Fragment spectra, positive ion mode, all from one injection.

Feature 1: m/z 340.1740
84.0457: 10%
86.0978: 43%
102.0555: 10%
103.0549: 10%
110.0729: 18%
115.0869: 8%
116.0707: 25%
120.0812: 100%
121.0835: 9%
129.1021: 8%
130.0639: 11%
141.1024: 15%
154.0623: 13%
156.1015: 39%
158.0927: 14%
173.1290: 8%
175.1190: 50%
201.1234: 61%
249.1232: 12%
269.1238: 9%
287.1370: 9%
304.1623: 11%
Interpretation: By mass alone: 173.1290 C8H17N2O2+, 158.0927 C6H12N3O2+, 141.1024 C7H13N2O+, 129.1021 C6H13N2O+, 120.0812 C8H10N+, 116.0707 C5H10NO2+, 115.0869 C5H11N2O+, 102.0555 C4H8NO2+. Often a marker: 120.0812 (phenylalanine immonium); isomers are possible. No formula scored well. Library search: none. Retention 224 s.

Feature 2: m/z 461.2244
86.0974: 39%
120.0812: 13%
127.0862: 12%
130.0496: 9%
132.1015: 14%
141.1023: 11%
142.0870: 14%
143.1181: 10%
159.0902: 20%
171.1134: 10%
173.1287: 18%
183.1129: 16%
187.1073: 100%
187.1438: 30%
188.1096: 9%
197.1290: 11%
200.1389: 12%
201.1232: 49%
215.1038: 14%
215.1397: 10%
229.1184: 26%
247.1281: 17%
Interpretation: C19H33N4O9+; most likely C19H32N4O9 as [M+H]+. No structure assigned. Retention 226 s.
Peaks:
- 86.0974 = C5H12N+
- 120.0812 = C8H10N+
- 127.0862 = C6H11N2O+
- 130.0496 = C5H8NO3+
- 132.1015 = C6H14NO2+
- 141.1023 = C7H13N2O+
- 142.0870 = C7H12NO2+
- 143.1181 = C7H15N2O+
- 171.1134 = C8H15N2O2+
- 173.1287 = C8H17N2O2+
- 183.1129 = C9H15N2O2+
- 187.1073 = C8H15N2O3+
- 187.1438 = C9H19N2O2+
- 197.1290 = C10H17N2O2+
- 200.1389 = C9H18N3O2+
- 201.1232 = C9H17N2O3+
- 215.1038 = C9H15N2O4+
- 215.1397 = C10H19N2O3+
- 229.1184 = C10H17N2O4+
- 247.1281 = C10H19N2O5+

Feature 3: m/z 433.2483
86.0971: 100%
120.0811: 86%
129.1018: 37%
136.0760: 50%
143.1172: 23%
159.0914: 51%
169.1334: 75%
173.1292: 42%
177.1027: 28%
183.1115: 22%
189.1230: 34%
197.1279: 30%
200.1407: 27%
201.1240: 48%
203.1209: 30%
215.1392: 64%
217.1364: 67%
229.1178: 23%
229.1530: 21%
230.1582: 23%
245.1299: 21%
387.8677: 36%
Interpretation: By mass alone: 169.1334 C9H17N2O+, 159.0914 C10H11N2+, 136.0760 C8H10NO+, 120.0811 C8H10N+, 86.0971 C5H12N+. Often a marker: 159.0914 (tryptophan immonium), 136.0760 (tyrosine immonium), 120.0811 (phenylalanine immonium); isomers are possible. Ranked ion formulas (unconfirmed): C19H37N4O5S+, score 0.10. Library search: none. Retention 226 s.

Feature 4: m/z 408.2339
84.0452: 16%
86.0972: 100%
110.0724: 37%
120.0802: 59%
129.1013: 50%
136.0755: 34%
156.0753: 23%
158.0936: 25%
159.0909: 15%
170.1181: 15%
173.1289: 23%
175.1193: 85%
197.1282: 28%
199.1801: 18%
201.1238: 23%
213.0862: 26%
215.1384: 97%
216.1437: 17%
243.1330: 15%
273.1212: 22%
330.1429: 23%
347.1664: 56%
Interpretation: By mass alone: 173.1289 C8H17N2O2+, 170.1181 C9H16NO2+, 136.0755 C8H10NO+. Often a marker: 136.0755 (tyrosine immonium); isomers are possible. No formula scored well. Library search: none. Retention 228 s.

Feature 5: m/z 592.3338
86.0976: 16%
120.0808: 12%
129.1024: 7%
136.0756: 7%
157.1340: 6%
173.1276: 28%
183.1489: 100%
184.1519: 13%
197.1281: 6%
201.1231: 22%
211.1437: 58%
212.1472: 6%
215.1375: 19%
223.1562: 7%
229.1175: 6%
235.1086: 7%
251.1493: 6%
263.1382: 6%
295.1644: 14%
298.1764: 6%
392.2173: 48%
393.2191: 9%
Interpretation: Tentatively CC(C)CC(N)C(=O)NC(Cc1ccc(O)cc1)C(=O)N1CCCC1C(=O)NC(CC(C)C)C(=O)NC(CO)C(=O)O or a related isomer (C29H45N5O8, [M+H]+). Retention 238 s.
Peaks:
- 120.0808 = C8H10N+
- 129.1024 = C6H13N2O+
- 136.0756 = C8H10NO+
- 157.1340 = C8H17N2O+
- 183.1489 = C10H19N2O+
- 197.1281 = C10H17N2O2+
- 201.1231 = C9H17N2O3+
- 211.1437 = C11H19N2O2+
- 223.1562 = C11H19N4O+
- 235.1086 = C12H15N2O3+
- 251.1493 = C11H23O6+
- 298.1764 = C14H24N3O4+
- 392.2173 = C20H30N3O5+

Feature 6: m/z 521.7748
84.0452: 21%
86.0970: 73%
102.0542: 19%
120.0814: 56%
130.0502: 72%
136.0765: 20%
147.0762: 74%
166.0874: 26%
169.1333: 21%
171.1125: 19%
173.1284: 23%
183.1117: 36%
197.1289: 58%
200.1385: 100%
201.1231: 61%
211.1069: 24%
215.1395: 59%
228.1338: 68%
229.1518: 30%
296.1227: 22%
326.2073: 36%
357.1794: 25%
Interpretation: By mass alone: 173.1284 C8H17N2O2+, 147.0762 C5H11N2O3+, 130.0502 C5H8NO3+, 120.0814 C8H10N+, 86.0970 C5H12N+. Often a marker: 120.0814 (phenylalanine immonium), 86.0970 (leucine or isoleucine immonium); isomers are possible. No formula scored well. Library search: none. Retention 243 s.

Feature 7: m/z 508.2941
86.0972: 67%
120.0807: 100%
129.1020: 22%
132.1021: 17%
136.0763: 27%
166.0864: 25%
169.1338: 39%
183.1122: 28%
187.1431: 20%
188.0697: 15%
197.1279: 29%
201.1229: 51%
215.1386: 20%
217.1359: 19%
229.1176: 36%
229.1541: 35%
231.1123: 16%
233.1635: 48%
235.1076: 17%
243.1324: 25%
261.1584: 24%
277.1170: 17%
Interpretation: By mass alone: 169.1338 C9H17N2O+, 136.0763 C8H10NO+, 132.1021 C6H14NO2+, 129.1020 C6H13N2O+, 120.0807 C8H10N+. Often a marker: 136.0763 (tyrosine immonium), 120.0807 (phenylalanine immonium); isomers are possible. No formula scored well. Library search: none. Retention 248 s.

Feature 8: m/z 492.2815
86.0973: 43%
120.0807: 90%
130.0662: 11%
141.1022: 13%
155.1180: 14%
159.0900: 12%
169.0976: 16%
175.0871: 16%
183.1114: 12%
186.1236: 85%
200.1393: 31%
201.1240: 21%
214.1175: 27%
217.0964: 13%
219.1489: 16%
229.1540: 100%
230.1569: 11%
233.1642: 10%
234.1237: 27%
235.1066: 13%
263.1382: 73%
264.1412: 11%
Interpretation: C24H38N5O6+; most likely C24H37N5O6 as [M+H]+. No structure assigned. Retention 251 s.
Peaks:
- 86.0973 = C5H12N+
- 120.0807 = C8H10N+
- 130.0662 = C9H8N+
- 141.1022 = C7H13N2O+
- 155.1180 = C8H15N2O+
- 169.0976 = C8H13N2O2+
- 175.0871 = C10H11N2O+
- 183.1114 = C7H13N5O+•
- 186.1236 = C8H16N3O2+
- 200.1393 = C9H18N3O2+
- 201.1240 = C9H17N2O3+
- 219.1489 = C13H19N2O+
- 229.1540 = C11H21N2O3+
- 233.1642 = C14H21N2O+
- 234.1237 = C12H16N3O2+
- 235.1066 = C10H13N5O2+•
- 263.1382 = C12H17N5O2+•

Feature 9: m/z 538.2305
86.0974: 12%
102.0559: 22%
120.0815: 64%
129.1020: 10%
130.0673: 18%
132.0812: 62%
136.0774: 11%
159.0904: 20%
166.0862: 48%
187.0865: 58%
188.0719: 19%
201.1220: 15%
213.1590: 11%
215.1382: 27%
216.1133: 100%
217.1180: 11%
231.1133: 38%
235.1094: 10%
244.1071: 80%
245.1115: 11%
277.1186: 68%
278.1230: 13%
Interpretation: C27H32N5O7+; most likely C27H31N5O7 as [M+H]+. No structure assigned. Retention 257 s.
Peaks:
- 86.0974 = C5H12N+
- 102.0559 = C4H8NO2+
- 120.0815 = C8H10N+
- 129.1020 = C6H13N2O+
- 132.0812 = C9H10N+
- 166.0862 = C9H12NO2+
- 187.0865 = C11H11N2O+
- 216.1133 = C12H14N3O+
- 231.1133 = C13H15N2O2+
- 277.1186 = C14H17N2O4+

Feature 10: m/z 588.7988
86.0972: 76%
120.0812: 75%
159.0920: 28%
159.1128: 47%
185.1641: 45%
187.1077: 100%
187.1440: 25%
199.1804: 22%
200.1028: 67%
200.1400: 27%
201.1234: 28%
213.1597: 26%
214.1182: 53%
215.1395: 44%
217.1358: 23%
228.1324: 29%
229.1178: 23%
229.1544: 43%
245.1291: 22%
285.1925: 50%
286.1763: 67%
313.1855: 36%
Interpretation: By mass alone: 159.1128 C7H15N2O2+, 159.0920 C10H11N2+, 120.0812 C8H10N+. Often a marker: 159.0920 (tryptophan immonium), 120.0812 (phenylalanine immonium); isomers are possible. No formula scored well. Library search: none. Retention 258 s.

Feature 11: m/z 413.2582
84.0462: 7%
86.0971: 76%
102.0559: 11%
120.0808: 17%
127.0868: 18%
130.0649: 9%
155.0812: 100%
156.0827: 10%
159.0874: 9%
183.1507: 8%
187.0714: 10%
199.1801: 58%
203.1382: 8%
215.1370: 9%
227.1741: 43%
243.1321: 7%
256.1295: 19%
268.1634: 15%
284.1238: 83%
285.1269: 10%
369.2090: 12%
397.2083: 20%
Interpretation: By mass alone: 130.0649 C9H8N+, 127.0868 C6H11N2O+, 120.0808 C8H10N+. Often a marker: 120.0808 (phenylalanine immonium); isomers are possible. No formula scored well. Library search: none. Retention 265 s.

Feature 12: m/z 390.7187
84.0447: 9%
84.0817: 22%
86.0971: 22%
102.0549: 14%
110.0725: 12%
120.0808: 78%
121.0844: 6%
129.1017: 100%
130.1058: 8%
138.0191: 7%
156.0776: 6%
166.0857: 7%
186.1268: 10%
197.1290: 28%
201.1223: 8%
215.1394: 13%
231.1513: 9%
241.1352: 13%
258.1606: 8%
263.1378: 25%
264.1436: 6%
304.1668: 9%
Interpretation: By mass alone: 120.0808 C8H10N+, 102.0549 C4H8NO2+, 84.0447 C4H6NO+. Often a marker: 120.0808 (phenylalanine immonium); isomers are possible. No formula scored well. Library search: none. Retention 266 s.

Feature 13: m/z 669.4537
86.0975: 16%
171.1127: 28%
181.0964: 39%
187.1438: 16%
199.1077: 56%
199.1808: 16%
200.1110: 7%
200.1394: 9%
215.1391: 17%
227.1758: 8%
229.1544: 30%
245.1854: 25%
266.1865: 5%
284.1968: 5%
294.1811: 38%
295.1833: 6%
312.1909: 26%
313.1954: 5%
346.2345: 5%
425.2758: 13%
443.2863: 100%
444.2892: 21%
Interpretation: C33H61N6O8+; most likely C33H60N6O8 as [M+H]+. No structure assigned. Retention 268 s.
Peaks:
- 86.0975 = C5H12N+
- 171.1127 = C8H15N2O2+
- 181.0964 = C9H13N2O2+
- 187.1438 = C9H19N2O2+
- 199.1077 = C9H15N2O3+
- 199.1808 = C11H23N2O+
- 200.1394 = C9H18N3O2+
- 215.1391 = C10H19N2O3+
- 227.1758 = C12H23N2O2+
- 229.1544 = C11H21N2O3+
- 245.1854 = C12H25N2O3+
- 266.1865 = C14H24N3O2+
- 284.1968 = C14H26N3O3+
- 294.1811 = C15H24N3O3+
- 346.2345 = C16H32N3O5+
- 425.2758 = C21H37N4O5+
- 443.2863 = C21H39N4O6+

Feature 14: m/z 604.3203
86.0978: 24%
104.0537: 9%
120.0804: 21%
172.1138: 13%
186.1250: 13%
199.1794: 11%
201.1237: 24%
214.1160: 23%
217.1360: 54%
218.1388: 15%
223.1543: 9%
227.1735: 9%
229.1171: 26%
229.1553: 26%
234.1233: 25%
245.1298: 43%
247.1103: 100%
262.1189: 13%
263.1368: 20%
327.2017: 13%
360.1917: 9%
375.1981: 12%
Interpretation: By mass alone: 120.0804 C8H10N+. Often a marker: 120.0804 (phenylalanine immonium); isomers are possible. No formula scored well. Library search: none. Retention 269 s.

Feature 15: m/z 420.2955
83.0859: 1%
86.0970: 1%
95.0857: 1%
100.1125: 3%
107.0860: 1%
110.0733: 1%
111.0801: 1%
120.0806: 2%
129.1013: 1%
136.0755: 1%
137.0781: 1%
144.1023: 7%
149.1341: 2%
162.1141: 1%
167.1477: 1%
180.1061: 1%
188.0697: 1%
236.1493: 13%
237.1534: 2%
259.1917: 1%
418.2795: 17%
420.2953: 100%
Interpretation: Ranked ion formulas (unconfirmed): C21H42NO7+, score 0.79. Under C21H42NO7+: peaks explained: 236.1493 C10H22NO5+, 111.0801 C7H11O+, 107.0860 C8H11+, 95.0857 C7H11+, 83.0859 C6H11+. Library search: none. Retention 271 s.

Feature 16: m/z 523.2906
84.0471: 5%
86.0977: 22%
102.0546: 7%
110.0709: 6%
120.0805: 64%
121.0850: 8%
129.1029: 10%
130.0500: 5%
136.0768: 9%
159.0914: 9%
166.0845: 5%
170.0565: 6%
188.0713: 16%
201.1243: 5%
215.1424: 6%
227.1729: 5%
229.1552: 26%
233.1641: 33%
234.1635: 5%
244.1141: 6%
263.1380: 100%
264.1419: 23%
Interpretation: C29H39N4O5+; most likely C29H38N4O5 as [M+H]+. No structure assigned. Retention 273 s.

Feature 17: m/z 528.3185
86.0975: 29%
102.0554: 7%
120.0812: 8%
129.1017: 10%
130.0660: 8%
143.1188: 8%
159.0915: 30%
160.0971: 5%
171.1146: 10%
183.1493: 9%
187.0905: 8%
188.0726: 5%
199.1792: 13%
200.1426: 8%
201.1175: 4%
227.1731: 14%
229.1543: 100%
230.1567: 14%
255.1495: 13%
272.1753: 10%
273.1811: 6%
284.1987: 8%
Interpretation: C28H42N5O5+; most likely C28H41N5O5 as [M+H]+. No structure assigned. Retention 273 s.
Peaks:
- 102.0554 = C4H8NO2+
- 120.0812 = C8H10N+
- 129.1017 = C6H13N2O+
- 130.0660 = C9H8N+
- 143.1188 = C7H15N2O+
- 159.0915 = C10H11N2+
- 183.1493 = C10H19N2O+
- 200.1426 = C14H18N+
- 229.1543 = C11H21N2O3+
- 255.1495 = C16H19N2O+
- 272.1753 = C16H22N3O+
- 273.1811 = C13H25N2O4+

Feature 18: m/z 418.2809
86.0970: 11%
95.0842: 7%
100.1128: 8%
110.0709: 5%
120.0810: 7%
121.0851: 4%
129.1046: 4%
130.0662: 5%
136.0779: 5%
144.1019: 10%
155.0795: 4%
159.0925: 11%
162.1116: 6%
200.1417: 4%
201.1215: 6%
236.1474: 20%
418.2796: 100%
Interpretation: By mass alone: 144.1019 C7H14NO2+, 120.0810 C8H10N+, 110.0709 C5H8N3+, 86.0970 C5H12N+. Often a marker: 120.0810 (phenylalanine immonium), 110.0709 (histidine immonium), 86.0970 (leucine or isoleucine immonium); isomers are possible. No formula scored well. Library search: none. Retention 274 s.

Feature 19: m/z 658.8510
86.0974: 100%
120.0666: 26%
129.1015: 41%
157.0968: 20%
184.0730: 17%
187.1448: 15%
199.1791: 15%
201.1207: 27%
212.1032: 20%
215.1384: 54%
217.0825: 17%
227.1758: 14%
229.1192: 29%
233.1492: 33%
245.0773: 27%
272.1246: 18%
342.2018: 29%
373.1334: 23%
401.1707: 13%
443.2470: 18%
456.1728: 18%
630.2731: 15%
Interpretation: No formula scored well. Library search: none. Retention 275 s.

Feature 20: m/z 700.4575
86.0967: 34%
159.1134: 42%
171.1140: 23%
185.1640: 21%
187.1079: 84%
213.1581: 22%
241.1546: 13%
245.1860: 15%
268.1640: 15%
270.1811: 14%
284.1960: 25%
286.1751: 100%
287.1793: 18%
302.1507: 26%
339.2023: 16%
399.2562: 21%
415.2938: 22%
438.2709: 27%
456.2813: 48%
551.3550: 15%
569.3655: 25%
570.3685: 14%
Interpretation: By mass alone: 159.1134 C7H15N2O2+, 86.0967 C5H12N+. Often a marker: 86.0967 (leucine or isoleucine immonium); isomers are possible. No formula scored well. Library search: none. Retention 275 s.

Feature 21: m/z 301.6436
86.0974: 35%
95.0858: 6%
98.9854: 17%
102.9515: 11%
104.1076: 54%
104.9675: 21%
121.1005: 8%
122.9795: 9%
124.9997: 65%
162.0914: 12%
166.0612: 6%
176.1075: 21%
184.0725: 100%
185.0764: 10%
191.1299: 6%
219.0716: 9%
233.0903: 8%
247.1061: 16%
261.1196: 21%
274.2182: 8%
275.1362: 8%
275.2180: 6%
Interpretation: By mass alone: 95.0858 C7H11+. No formula scored well. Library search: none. Retention 278 s.

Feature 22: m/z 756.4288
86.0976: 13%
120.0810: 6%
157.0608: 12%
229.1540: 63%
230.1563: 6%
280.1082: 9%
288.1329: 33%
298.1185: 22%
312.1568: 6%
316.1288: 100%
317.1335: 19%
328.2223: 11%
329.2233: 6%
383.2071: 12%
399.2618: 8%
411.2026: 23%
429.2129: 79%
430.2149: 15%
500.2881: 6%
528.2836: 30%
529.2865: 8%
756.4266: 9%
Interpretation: By mass alone: 157.0608 C6H9N2O3+, 120.0810 C8H10N+. No formula scored well. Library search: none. Retention 280 s.

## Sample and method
Organism or sample type: Kyphosus vaigiensis
Instrument: maXis
Preparation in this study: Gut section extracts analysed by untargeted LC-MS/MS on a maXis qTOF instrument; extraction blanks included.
Treatment: Sargassum diet
Material: gut (foregut or midgut)
Setting: farmed
Title: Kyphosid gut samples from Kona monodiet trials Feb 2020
